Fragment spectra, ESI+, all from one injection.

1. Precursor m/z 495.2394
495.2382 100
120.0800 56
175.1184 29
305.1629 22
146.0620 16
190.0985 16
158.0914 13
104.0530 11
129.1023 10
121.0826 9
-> Assigned ions: 175.1184 C6H15N4O2+, 158.0914 C6H12N3O2+, 146.0620 C6H12NOS+, 129.1023 C6H13N2O+, 120.0800 C8H10N+, 104.0530 C4H10NS+. C22H35N6O5S+; most likely C22H34N6O5S as [M+H]+. No structure assigned. Confidence 0.78. It comes off at 190 s.
Ranked candidates for C22H34N6O5S [M+H]+: CSCCC(NC(C)=O)C(=O)NC(Cc1ccccc1)C(=O)NC(CCCNC(=N)N)C(=O)O (in silico), p=0.12; none of these, p=0.88

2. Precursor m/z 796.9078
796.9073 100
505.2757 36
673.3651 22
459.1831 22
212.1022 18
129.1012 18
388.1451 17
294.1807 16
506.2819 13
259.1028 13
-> Not annotated. It comes off at 192 s.

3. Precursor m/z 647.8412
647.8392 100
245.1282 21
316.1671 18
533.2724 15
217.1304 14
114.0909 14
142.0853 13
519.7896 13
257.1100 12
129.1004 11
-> Low-mass fragments fit 114.0909 C6H12NO+. It comes off at 193 s.

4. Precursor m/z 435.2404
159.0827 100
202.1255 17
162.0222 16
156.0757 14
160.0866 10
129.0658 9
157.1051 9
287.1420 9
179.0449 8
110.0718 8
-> Low-mass fragments fit 156.0757 C6H10N3O2+. It comes off at 203 s.

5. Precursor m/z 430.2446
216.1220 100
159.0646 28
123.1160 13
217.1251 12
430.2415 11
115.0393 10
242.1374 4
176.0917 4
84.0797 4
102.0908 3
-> Fragment formulas: 216.1220 C10H18NO4+, 159.0646 C7H11O4+. Likely COC(=O)CCC(=O)OCCN1C(C)(C)CC(OC(=O)CCC(=O)OC)CC1(C)C (C21H35NO8, [M+H]+). Confidence 0.78. It comes off at 205 s.
Ranked candidates for C21H35NO8 [M+H]+: COC(=O)CCC(=O)OCCN1C(C)(C)CC(OC(=O)CCC(=O)OC)CC1(C)C, p=0.78; none of these, p=0.22

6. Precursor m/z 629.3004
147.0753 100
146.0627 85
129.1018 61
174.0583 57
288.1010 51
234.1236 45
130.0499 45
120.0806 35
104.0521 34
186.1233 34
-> Low-mass fragments fit 147.0753 C5H11N2O3+, 130.0499 C5H8NO3+, 129.1018 C6H13N2O+, 120.0806 C8H10N+. Commonly read as 120.0806 (phenylalanine immonium), though other structures fit. It comes off at 215 s.

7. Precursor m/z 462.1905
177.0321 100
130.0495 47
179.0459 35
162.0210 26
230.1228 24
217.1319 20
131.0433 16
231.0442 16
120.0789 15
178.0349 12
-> Main product ions: 217.1319 C13H17N2O+, 162.0210 C5H8NO3S+, 130.0495 C5H8NO3+. C19H32N3O8S+; most likely C19H31N3O8S as [M+H]+. No structure assigned. Confidence 0.83. It comes off at 220 s.

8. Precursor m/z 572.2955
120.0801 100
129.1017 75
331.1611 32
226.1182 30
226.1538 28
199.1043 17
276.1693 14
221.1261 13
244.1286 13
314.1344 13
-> Low-mass fragments fit 129.1017 C6H13N2O+, 120.0801 C8H10N+. Commonly read as 120.0801 (phenylalanine immonium), though other structures fit. It comes off at 224 s.

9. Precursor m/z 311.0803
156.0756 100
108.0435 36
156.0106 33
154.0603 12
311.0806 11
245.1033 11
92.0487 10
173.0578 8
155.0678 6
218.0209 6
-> Fragments: 156.0756 C6H10N3O2+, 156.0106 C6H6NO2S+, 154.0603 C6H8N3O2+, 108.0435 C6H6NO+. Likely Sulfadimethoxine, COc1cc(NS(=O)(=O)c2ccc(N)cc2)nc(OC)n1 (C12H14N4O4S, [M+H]+). Confidence 0.79. It comes off at 234 s.
Ranked candidates for C12H14N4O4S [M+H]+: Sulfadimethoxine, COc1cc(NS(=O)(=O)c2ccc(N)cc2)nc(OC)n1, p=0.79; sulphamoprine, COc1cc(OC)nc(NS(=O)(=O)c2ccc(N)cc2)n1, p=0.09; Sulfadoxine, COc1ncnc(NS(=O)(=O)c2ccc(N)cc2)c1OC, p=0.05; none of these, p=0.07

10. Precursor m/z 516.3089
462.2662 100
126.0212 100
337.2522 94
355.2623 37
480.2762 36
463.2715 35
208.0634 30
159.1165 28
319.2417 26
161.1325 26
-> Low-mass fragments fit 161.1325 C12H17+, 159.1165 C12H15+. It comes off at 238 s.

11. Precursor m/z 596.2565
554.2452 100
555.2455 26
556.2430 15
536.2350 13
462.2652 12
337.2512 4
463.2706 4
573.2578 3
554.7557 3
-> Assigned ions: 554.2452 C24H44NO9S2+, 462.2652 C22H40NO9+. C26H46NO10S2+; most likely C26H45NO10S2 as [M+H]+. No structure assigned. Confidence 0.87. It comes off at 239 s.
Ranked candidates for C26H45NO10S2 [M+H]+: 3-Sulfocholyltaurine, CC(CCC(=O)NCCS(=O)(=O)O)C1CCC2C3C(O)CC4CC(OS(=O)(=O)O)CCC4(C)C3CC(O)C12C, p=0.45; CC(CCC(=O)NCCS(=O)(=O)O)C1CCC2C3C(OS(=O)(=O)O)CC4CC(O)CCC4(C)C3CC(O)C12C, p=0.07; none of these, p=0.48

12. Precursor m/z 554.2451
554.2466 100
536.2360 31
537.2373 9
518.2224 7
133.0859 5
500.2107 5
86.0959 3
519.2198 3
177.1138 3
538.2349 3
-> Losses from the precursor: 2 H2O to 518.2224, 3 H2O to 500.2107. Low-mass fragments fit 133.0859 C6H13O3+, 86.0959 C5H12N+. Commonly read as 133.0859 (polyethylene glycol unit), though other structures fit. It comes off at 240 s.

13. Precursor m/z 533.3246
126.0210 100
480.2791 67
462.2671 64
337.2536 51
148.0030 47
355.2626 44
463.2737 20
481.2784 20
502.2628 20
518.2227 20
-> [M+NH4]+ of C26H45NO7S; best candidate, uncertain: taurohyocholic acid, CC(CCC(=O)NCCS(=O)(=O)O)C1CCC2C3C(O)C(O)C4CC(O)CCC4(C)C3CCC12C. Class: Steroids and steroid derivatives. Confidence 0.66. It comes off at 243 s.
Ranked candidates for C26H45NO7S [M+NH4]+: taurohyocholic acid, CC(CCC(=O)NCCS(=O)(=O)O)C1CCC2C3C(O)C(O)C4CC(O)CCC4(C)C3CCC12C, p=0.66; CC(CCC(=O)NCCS(=O)(=O)O)C1CCC2C3(O)CCC4CC(O)CCC4(C)C3CC(O)C12C, p=0.05; none of these, p=0.29

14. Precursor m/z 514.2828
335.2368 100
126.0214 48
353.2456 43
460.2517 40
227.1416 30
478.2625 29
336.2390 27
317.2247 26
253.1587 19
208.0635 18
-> Fragment formulas: 353.2456 C24H33O2+, 335.2368 C24H31O+, 126.0214 C2H8NO3S+. [M+H]+ of C26H43NO7S; best candidate, uncertain: 7-oxo-taurodeoxycholate, CC(CCC(=O)NCCS(=O)(=O)O)C1CCC2C3C(=O)CC4CC(O)CCC4(C)C3CC(O)C12C. Confidence 0.70. It comes off at 247 s.
Ranked candidates for C26H43NO7S [M+H]+: 7-oxo-taurodeoxycholate, CC(CCC(=O)NCCS(=O)(=O)O)C1CCC2C3C(=O)CC4CC(O)CCC4(C)C3CC(O)C12C, p=0.70; none of these, p=0.30

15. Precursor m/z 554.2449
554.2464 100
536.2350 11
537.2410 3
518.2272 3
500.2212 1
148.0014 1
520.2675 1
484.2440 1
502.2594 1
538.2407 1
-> Formula candidates: C27H35F3N3O6+, score 0.11; C27H37N3NaO8+, score 0.10. It comes off at 266 s.

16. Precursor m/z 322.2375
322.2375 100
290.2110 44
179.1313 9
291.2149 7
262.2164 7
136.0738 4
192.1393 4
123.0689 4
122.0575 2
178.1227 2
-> C19H32NO3+; most likely C19H31NO3 as [M+H]+. No structure assigned. This scan alone may not settle the call. Confidence 0.91. It comes off at 287 s.
Ranked candidates for C19H31NO3 [M+H]+: Penicolinate D, COC(=O)c1ccc(CCCCCCCCCCC(C)O)cn1, p=0.09; CCCCCCCCC1CCC(O)c2[nH]c(C)c(OC)c(=O)c21, p=0.03; none of these, p=0.88

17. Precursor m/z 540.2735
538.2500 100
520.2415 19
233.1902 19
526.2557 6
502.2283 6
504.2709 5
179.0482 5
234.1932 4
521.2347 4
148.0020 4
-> Best ion formula, uncertain: C26H42N3O7S+. This scan alone may not settle the call. Some main peaks are unassigned, so the spectrum may be mixed. It comes off at 289 s.

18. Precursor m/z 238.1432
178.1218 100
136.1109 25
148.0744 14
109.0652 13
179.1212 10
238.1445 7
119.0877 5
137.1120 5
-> Peaks explained: 178.1218 C11H16NO+, 148.0744 C9H10NO+, 136.1109 C9H14N+, 109.0652 C7H9O+. C13H20NO3+; most likely C13H19NO3 as [M+H]+. No structure assigned. Confidence 0.85. It comes off at 301 s.

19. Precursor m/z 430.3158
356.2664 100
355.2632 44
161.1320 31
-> Composition C23H44NO6+; not identified further. This scan alone may not settle the call. Some main peaks are unassigned, so the spectrum may be mixed. It comes off at 314 s.

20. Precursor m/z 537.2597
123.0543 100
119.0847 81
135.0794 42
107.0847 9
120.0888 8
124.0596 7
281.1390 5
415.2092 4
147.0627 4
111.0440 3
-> Low-mass fragments fit 119.0847 C9H11+, 107.0847 C8H11+. It comes off at 349 s.

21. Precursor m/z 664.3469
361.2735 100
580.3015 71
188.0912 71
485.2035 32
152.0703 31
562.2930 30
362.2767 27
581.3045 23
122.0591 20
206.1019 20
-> Fragment formulas: 580.3015 C30H47NO8P+, 361.2735 C23H37O3+, 206.1019 C8H16NO5+, 188.0912 C8H14NO4+, 152.0703 C8H10NO2+, 122.0591 C7H8NO+. C31H55NO12P+; most likely C31H54NO12P as [M+H]+. No structure assigned. Confidence 0.80. It comes off at 369 s.
Ranked candidates for C31H54NO12P [M+H]+: CCCCCC=CCC=CCC=CCC=CCCCC(=O)OC(CO)COP(=O)(O)OCCNCC1(O)OCC(O)C(O)C1O (in silico), p=0.13; CCCCCC=CCC=CCC=CCC=CCCCC(=O)OCC(O)COP(=O)(O)OCCNCC1(O)OCC(O)C(O)C1O (in silico), p=0.06; none of these, p=0.81

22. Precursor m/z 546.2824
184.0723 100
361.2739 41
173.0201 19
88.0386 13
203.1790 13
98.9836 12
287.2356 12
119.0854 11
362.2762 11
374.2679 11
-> Main product ions: 361.2739 C23H37O3+, 184.0723 C5H15NO4P+, 173.0201 C3H10O6P+. A weak lead: LPS 20:4, C26H44NO9P, [M+H]+. Confidence 0.58. It comes off at 373 s.

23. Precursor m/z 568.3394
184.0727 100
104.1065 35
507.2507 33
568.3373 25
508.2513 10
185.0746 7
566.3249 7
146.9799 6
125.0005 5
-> Fragments: 184.0727 C5H15NO4P+, 104.1065 C5H14NO+. Probably LPC 22:6, C30H50NO7P, as [M+H]+. Confidence 0.80. It comes off at 380 s.

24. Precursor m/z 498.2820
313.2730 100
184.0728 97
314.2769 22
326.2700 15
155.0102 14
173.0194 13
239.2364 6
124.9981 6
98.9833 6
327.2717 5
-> Fragment formulas: 313.2730 C19H37O3+, 184.0728 C5H15NO4P+. A weak lead: LPS 16:0, C22H44NO9P, [M+H]+. Confidence 0.69. It comes off at 383 s.

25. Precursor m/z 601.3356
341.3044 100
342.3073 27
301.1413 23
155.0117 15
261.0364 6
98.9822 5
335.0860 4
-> Fragments: 341.3044 C21H41O3+, 301.1413 C18H21O4+, 261.0364 C6H14O9P+. Probably LPI 18:0, C27H53O12P, as [M+H]+. Confidence 0.76. It comes off at 420 s.

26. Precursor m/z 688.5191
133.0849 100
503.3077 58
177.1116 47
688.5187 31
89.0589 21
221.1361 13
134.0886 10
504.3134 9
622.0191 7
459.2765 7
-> Main product ions: 177.1116 C8H17O4+, 133.0849 C6H13O3+. C34H74NO12+; most likely C34H70O12 as [M+NH4]+. No structure assigned. Confidence 0.85. It comes off at 433 s.
Ranked candidates for C34H70O12 [M+NH4]+: CCCCCCCCCCCCOCCOCCOCCOCCOCCOCCOCCOCCOCCOCCOCCO, p=0.36; CCCCCCCCCCC(C)OCCOCCOCCOCCOCCOCCOCCOCCOCCOCCOCCO (in silico), p=0.04; none of these, p=0.60

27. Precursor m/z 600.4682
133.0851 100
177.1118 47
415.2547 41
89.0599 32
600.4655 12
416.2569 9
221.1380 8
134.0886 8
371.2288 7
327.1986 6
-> Fragment formulas: 177.1118 C8H17O4+, 133.0851 C6H13O3+, 89.0599 C4H9O2+. Likely Polidocanol, CCCCCCCCCCCCOCCOCCOCCOCCOCCOCCOCCOCCOCCO or a close isomer (C30H62O10, [M+NH4]+). Confidence 0.73. It comes off at 434 s.
Ranked candidates for C30H62O10 [M+NH4]+: Polidocanol, CCCCCCCCCCCCOCCOCCOCCOCCOCCOCCOCCOCCOCCO, p=0.73; none of these, p=0.27

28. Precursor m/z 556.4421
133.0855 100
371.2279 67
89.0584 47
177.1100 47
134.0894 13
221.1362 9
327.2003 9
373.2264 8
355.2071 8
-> Tentatively Octaethylene glycol monododecyl ether, CCCCCCCCCCCCOCCOCCOCCOCCOCCOCCOCCOCCO or a related isomer (C28H58O9, [M+NH4]+). Class: Organooxygen compounds. This scan alone may not settle the call. Confidence 0.62. It comes off at 436 s.
Ranked candidates for C28H58O9 [M+NH4]+: Octaethylene glycol monododecyl ether, CCCCCCCCCCCCOCCOCCOCCOCCOCCOCCOCCOCCO, p=0.62; none of these, p=0.38

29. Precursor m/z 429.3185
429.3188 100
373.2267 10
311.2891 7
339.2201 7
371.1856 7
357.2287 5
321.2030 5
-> Best ion formula, uncertain: C24H45O6+. This scan alone may not settle the call. It comes off at 439 s.

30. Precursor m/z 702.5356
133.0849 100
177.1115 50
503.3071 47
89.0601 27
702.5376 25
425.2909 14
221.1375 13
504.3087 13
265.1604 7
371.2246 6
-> Assigned ions: 221.1375 C10H21O5+, 177.1115 C8H17O4+, 133.0849 C6H13O3+, 89.0601 C4H9O2+. Best ion formula, uncertain: C35H76NO12+. Confidence 0.63. It comes off at 454 s.
Ranked candidates for C35H72O12 [M+NH4]+: CCCCCCCCCCCCCOCCOCCOCCOCCOCCOCCOCCOCCOCCOCCOCCO, p=0.26; CCCCCCCCCCCC(C)OCCOCCOCCOCCOCCOCCOCCOCCOCCOCCOCCO (in silico), p=0.04; none of these, p=0.70

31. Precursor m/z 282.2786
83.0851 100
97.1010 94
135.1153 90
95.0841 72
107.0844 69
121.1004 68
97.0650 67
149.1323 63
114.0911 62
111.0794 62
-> Peaks explained: 97.1010 C7H13+, 83.0851 C6H11+. A weak lead: FA 18:1 amide, C18H35NO, [M+H]+. Confidence 0.51. It comes off at 480 s.

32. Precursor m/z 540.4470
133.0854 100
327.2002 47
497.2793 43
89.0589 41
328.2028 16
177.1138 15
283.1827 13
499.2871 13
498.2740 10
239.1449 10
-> C28H62NO8+; most likely C28H58O8 as [M+NH4]+. No structure assigned. Confidence 0.84. It comes off at 482 s.
Ranked candidates for C28H58O8 [M+NH4]+: CCCCCCCCCCCCCCOCCOCCOCCOCCOCCOCCOCCO, p=0.36; CCCCCCCCCCCCC(C)OCCOCCOCCOCCOCCOCCOCCO (in silico), p=0.05; none of these, p=0.59

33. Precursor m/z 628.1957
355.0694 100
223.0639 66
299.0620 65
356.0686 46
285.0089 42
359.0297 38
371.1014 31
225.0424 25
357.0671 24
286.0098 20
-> Likely siloxane background ion. Confidence 0.95. It comes off at 545 s.

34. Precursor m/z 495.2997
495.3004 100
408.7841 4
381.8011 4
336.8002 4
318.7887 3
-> Best ion formula, uncertain: C33H39N2O2+. This scan alone may not settle the call. It comes off at 560 s.

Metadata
Organism: Mus musculus
Acquired on: impact
Study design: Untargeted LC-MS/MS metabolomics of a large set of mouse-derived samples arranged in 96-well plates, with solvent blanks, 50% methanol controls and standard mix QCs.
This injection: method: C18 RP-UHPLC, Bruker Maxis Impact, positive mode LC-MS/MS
